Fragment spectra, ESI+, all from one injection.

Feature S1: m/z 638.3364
509.1875;999 [C25H35O7P2+]  621.3109;836 [C33H51O7P2+]  565.2463;663 [C29H43O7P2+]  279.1134;465
566.2426;384 [C28H42NO7P2+]  223.0532;322  453.1223;317 [C21H27O7P2+]  622.3173;315 [C33H52O7P2+•]
271.2074;244  510.1877;231  337.2771;208  280.1172;198
335.1762;196  511.1924;156
ID: Ion formula probably C33H54NO7P2+. Elutes at 9.7 min.

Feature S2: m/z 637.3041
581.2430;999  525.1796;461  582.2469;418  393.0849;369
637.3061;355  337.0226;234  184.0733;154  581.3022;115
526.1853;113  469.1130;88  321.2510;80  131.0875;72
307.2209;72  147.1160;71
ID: Ion formula probably C23H46N6NaO13+. Elutes at 8.2 min.

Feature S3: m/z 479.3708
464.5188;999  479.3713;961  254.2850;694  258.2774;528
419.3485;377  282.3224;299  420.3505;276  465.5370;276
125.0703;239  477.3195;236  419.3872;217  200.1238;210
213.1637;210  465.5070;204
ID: Mass differences fit C2H4O2 to 419.3485. Elutes at 9.4 min.

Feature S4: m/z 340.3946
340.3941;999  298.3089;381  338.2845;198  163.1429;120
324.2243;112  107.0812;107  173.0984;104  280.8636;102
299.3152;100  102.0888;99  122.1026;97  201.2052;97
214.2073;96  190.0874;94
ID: Small ions: 107.0812 C3H11N2O2+. Elutes at 9.8 min.

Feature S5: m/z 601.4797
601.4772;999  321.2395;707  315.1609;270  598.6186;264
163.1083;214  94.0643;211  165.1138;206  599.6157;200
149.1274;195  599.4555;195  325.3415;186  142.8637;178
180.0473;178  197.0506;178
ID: Small ions: 149.1274 C6H17N2O2+, 94.0643 C6H8N+. Elutes at 10.7 min.

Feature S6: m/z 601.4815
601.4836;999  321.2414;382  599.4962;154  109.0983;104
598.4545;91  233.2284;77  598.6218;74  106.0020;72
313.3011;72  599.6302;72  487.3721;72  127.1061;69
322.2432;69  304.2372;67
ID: Ion formula probably C36H66NaO5+. Another ion of the same compound would help confirm this. Elutes at 10.7 min.

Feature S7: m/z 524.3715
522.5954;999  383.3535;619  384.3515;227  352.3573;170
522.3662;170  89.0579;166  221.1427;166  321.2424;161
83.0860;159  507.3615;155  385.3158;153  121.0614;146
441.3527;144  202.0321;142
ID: Ion formula probably C26H55NO7P+. Elutes at 8.4 min.

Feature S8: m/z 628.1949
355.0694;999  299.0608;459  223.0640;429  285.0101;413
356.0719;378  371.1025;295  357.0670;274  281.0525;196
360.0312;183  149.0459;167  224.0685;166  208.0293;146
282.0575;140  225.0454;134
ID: No confident match or formula. Elutes at 9.7 min.

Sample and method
Study organism: Pseudomonas aeruginosa group
MS platform: maXis
Setting: pH 5
Material: sputum culture in artificial CF medium
Health: cystic fibrosis
Project: WinCF pH Experiments
